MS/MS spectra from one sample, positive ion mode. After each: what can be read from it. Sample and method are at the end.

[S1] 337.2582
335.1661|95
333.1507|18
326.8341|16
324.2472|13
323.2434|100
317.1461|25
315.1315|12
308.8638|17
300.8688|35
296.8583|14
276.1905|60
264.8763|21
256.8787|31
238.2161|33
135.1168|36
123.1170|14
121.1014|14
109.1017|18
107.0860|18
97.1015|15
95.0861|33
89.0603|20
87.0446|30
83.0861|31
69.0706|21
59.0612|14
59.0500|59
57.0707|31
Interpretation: Low-mass fragments fit 135.1168 C10H15+, 123.1170 C9H15+, 121.1014 C9H13+, 109.1017 C8H13+, 107.0860 C8H11+, 97.1015 C7H13+, 95.0861 C7H11+, 89.0603 C4H9O2+, 87.0446 C4H7O2+, 83.0861 C6H11+, 69.0706 C5H9+. No confident formula. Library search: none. RT 2118 s.

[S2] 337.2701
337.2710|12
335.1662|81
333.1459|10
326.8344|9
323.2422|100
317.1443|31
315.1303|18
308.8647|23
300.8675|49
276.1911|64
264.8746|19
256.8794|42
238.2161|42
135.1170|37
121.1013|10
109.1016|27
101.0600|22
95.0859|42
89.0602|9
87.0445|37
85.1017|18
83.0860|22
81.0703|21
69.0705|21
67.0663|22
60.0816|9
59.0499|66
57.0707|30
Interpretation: Low-mass fragments fit 135.1170 C10H15+, 121.1013 C9H13+, 109.1016 C8H13+, 101.0600 C5H9O2+, 95.0859 C7H11+, 89.0602 C4H9O2+, 87.0445 C4H7O2+, 85.1017 C6H13+, 83.0860 C6H11+, 81.0703 C6H9+, 69.0705 C5H9+, 59.0499 C3H7O+. No confident formula. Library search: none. RT 2122 s.

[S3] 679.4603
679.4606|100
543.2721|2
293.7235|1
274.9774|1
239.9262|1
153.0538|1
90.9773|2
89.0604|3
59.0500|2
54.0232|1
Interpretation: Composition C33H68NaO12+; not identified further. This ion alone may not settle the call. RT 2126 s.

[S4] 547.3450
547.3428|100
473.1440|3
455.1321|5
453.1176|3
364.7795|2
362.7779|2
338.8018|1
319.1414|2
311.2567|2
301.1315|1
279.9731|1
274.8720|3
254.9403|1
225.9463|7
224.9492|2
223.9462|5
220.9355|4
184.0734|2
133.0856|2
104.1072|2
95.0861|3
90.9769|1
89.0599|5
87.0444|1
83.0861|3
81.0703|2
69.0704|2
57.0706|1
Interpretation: Low-mass fragments fit 104.1072 C5H14NO+, 95.0861 C7H11+, 89.0599 C4H9O2+, 87.0444 C4H7O2+, 83.0861 C6H11+, 81.0703 C6H9+, 69.0704 C5H9+, 57.0706 C4H9+. No confident formula. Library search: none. RT 2129 s.

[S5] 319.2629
319.2626|100 [precursor]
304.8644|43
290.8398|73
287.2365|16
269.2262|13 [C20H29+ (loss of CH6O2)]
263.2007|13 [C17H27O2+ (loss of C4H8)]
260.8747|54
228.8391|11
191.1796|16 [C14H23+ (loss of C7H12O2)]
177.1637|43 [C13H21+ (loss of C8H14O2)]
175.1480|11 [C13H19+ (loss of C8H16O2)]
163.1481|40 [C12H19+ (loss of C9H16O2)]
161.1324|16 [C12H17+ (loss of C9H18O2)]
149.1324|44 [C11H17+ (loss of C10H18O2)]
147.1168|15 [C11H15+ (loss of C10H20O2)]
135.1167|54 [C10H15+ (loss of C11H20O2)]
133.1013|13 [C10H13+ (loss of C11H22O2)]
123.1171|20 [C9H15+ (loss of C12H20O2)]
121.1013|70 [C9H13+ (loss of C12H22O2)]
109.1015|28 [C8H13+]
107.0858|23 [C8H11+]
105.0700|15 [C8H9+]
95.0860|41 [C7H11+]
93.0703|24 [C7H9+]
83.0861|15 [C6H11+]
81.0704|42 [C6H9+]
69.0706|17 [C5H9+]
67.0549|28 [C5H7+]
Interpretation: Composition C21H35O2+; not identified further. RT 2138 s.

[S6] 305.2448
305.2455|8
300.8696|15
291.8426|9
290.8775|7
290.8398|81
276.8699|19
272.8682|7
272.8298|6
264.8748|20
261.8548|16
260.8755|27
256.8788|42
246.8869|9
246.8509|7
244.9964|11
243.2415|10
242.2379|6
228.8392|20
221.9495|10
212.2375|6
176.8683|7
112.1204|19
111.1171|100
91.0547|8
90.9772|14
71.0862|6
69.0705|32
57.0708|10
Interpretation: Low-mass fragments fit 111.1171 C8H15+, 91.0547 C7H7+, 71.0862 C5H11+, 69.0705 C5H9+. No confident formula. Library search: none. RT 2139 s.

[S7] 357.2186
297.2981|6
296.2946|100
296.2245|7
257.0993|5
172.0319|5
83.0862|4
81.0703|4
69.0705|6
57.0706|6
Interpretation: Composition C21H34KO2+; not identified further. This ion alone may not settle the call. Some main peaks are unassigned, so the spectrum may be mixed. RT 2140 s.

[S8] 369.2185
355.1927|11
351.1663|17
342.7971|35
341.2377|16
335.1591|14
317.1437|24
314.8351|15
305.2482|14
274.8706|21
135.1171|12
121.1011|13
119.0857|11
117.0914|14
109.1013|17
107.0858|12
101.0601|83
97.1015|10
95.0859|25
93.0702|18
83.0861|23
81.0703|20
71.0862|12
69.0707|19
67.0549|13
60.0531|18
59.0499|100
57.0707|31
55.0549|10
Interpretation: Low-mass fragments fit 135.1171 C10H15+, 121.1011 C9H13+, 119.0857 C9H11+, 117.0914 C6H13O2+, 109.1013 C8H13+, 107.0858 C8H11+, 101.0601 C5H9O2+, 97.1015 C7H13+, 95.0859 C7H11+, 93.0702 C7H9+, 83.0861 C6H11+, 81.0703 C6H9+, 71.0862 C5H11+, 67.0549 C5H7+. No confident formula. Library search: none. RT 2144 s.

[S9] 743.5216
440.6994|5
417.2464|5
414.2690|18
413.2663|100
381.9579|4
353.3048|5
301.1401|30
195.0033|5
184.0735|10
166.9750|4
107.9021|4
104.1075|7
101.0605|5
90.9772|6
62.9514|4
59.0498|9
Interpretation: Low-mass fragments fit 104.1075 C5H14NO+, 101.0605 C5H9O2+, 59.0498 C3H7O+. No confident formula. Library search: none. RT 2145 s.

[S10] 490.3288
472.3185|13 [C25H47NO5P+ (loss of H2O)]
416.2926|14 [C22H43NO4P+ (loss of C3H6O2)]
411.2262|5
364.7819|6
338.8008|8
337.3300|8
336.8015|5
336.3259|55 [C22H42NO+ (loss of C3H7O5P)]
319.3185|11
318.3154|100 [C22H40N+ (loss of C3H9O6P)]
266.9590|25
266.9216|6
248.9480|5
235.0085|4
155.0105|7 [C3H8O5P+]
135.1170|4 [C10H15+]
133.1010|5 [C10H13+]
121.1015|5 [C9H13+]
109.1015|7 [C8H13+]
100.1125|4 [C6H14N+]
98.9845|4 [H4O4P+]
95.0859|9 [C7H11+]
81.0704|7 [C6H9+]
69.0706|5 [C5H9+]
67.0549|5 [C5H7+]
Interpretation: A weak lead: LPE O-20:3, C25H48NO6P, [M+H]+. RT 2146 s.

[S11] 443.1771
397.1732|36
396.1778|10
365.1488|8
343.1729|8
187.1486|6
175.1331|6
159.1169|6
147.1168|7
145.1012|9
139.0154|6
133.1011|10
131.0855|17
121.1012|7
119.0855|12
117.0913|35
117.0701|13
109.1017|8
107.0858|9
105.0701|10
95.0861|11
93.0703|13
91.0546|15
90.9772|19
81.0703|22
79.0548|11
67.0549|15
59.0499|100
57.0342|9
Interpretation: Neutral losses: CH2O2 to 397.1732. Low-mass fragments fit 159.1169 C12H15+, 147.1168 C11H15+, 145.1012 C11H13+, 133.1011 C10H13+, 131.0855 C10H11+, 121.1012 C9H13+, 119.0855 C9H11+, 117.0913 C6H13O2+, 117.0701 C9H9+, 109.1017 C8H13+, 107.0858 C8H11+, 105.0701 C8H9+, 95.0861 C7H11+, 93.0703 C7H9+, 91.0546 C7H7+, 81.0703 C6H9+, 79.0548 C6H7+, 67.0549 C5H7+, 57.0342 C3H5O+. No confident formula. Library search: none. RT 2149 s.

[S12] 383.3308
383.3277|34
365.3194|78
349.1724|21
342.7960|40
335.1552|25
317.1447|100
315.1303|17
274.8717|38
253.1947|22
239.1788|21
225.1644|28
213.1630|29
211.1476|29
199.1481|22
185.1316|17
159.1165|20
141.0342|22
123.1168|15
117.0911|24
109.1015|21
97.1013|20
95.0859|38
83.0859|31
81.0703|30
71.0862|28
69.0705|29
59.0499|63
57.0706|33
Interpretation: Composition C27H43O+; not identified further. RT 2151 s.

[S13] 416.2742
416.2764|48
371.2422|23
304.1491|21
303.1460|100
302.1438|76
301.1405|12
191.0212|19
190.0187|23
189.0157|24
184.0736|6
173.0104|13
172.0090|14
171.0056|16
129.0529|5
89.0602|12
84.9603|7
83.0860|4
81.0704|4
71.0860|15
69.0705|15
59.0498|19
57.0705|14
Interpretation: Low-mass fragments fit 89.0602 C4H9O2+, 71.0860 C5H11+, 69.0705 C5H9+, 59.0498 C3H7O+, 57.0705 C4H9+. No confident formula. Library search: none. RT 2152 s.

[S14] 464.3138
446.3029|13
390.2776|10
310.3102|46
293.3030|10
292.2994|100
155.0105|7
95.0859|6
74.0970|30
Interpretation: Composition C23H47NO6P+; not identified further. RT 2157 s.

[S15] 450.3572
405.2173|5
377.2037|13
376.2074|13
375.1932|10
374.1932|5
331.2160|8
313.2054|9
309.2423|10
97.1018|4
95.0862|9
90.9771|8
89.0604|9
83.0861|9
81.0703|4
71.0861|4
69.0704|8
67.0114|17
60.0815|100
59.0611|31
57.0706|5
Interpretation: Low-mass fragments fit 95.0862 C7H11+, 89.0604 C4H9O2+, 83.0861 C6H11+, 69.0704 C5H9+. No confident formula. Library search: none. RT 2159 s.

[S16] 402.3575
367.3204|86
359.1368|14
331.2082|16
313.1977|21
298.8710|18
293.2836|100
283.2632|31 [C18H35O2+ (loss of C5H13NO2)]
275.2736|50 [C20H35+ (loss of C3H13NO4)]
266.8958|14
252.8799|15
163.1485|13 [C12H19+]
149.1322|22 [C11H17+]
137.1322|14 [C10H17+]
135.1169|43 [C10H15+]
123.1172|23 [C9H15+]
121.1012|39 [C9H13+]
111.1172|29 [C8H15+]
109.1015|50 [C8H13+]
97.1016|47 [C7H13+]
95.0858|45 [C7H11+]
93.0702|8 [C7H9+]
85.1016|12 [C6H13+]
83.0861|42 [C6H11+]
81.0704|36 [C6H9+]
71.0863|29 [C5H11+]
69.0706|31 [C5H9+]
67.0548|18 [C5H7+]
57.0707|44 [C4H9+]
Interpretation: Composition C23H48NO4+; not identified further. Likely class: Glycerolipids. RT 2163 s.

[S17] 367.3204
367.3203|15 [precursor]
340.7980|9
339.2209|6
293.2827|6
275.2723|4
149.1325|4 [C11H17+]
135.1168|8 [C10H15+]
123.1171|5 [C9H15+]
121.1014|9 [C9H13+]
117.0913|20 [C6H13O2+]
111.1171|6 [C8H15+]
109.1015|10 [C8H13+]
101.0601|7 [C5H9O2+]
97.1016|14 [C7H13+]
95.0860|15 [C7H11+]
85.1019|5 [C6H13+]
83.0861|15 [C6H11+]
81.0705|13 [C6H9+]
71.0862|8 [C5H11+]
69.0705|16 [C5H9+]
67.0550|6 [C5H7+]
59.0499|100 [C3H7O+]
57.0707|11 [C4H9+]
57.0343|12 [C3H5O+]
55.0550|5 [C4H7+]
Interpretation: A weak lead: MG 20:1, C23H44O4, [M+H-H2O]+. RT 2167 s.

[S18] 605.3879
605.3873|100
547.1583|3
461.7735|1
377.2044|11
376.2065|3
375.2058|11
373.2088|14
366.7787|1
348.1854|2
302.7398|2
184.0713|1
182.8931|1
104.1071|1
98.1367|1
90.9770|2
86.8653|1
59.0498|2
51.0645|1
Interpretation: Low-mass fragments fit 104.1071 C5H14NO+, 59.0498 C3H7O+. No confident formula. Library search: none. RT 2173 s.

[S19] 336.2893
326.8352|34
319.3002|31
298.8725|57
290.1086|33
276.1903|67
275.1951|48
274.1917|44
264.8757|31
254.8821|31
239.2200|35
238.2164|70 [C15H28NO+ (loss of C6H10O)]
135.1167|61 [C10H15+]
123.1170|33 [C9H15+]
121.1014|44 [C9H13+]
109.1013|73 [C8H13+]
107.0858|37 [C8H11+]
97.1015|57 [C7H13+]
95.0859|100 [C7H11+]
89.0601|62
87.0446|31 [C4H7O2+]
85.1016|30 [C6H13+]
83.0859|64 [C6H11+]
81.0704|66 [C6H9+]
71.0861|36 [C5H11+]
69.0705|53 [C5H9+]
67.0548|32 [C5H7+]
59.0499|48 [C3H7O+]
57.0706|68 [C4H9+]
Interpretation: Tentative composition C21H38NO2+. RT 2174 s.

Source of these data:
Sample origin: Bathymodiolus childressi
Instrument: Q Exactive
Preparation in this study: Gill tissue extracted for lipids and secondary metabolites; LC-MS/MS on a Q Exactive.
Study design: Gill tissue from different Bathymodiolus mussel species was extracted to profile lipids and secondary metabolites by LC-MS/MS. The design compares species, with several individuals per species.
This injection: material: gill tissue
Dataset: Bathymodiolus comp
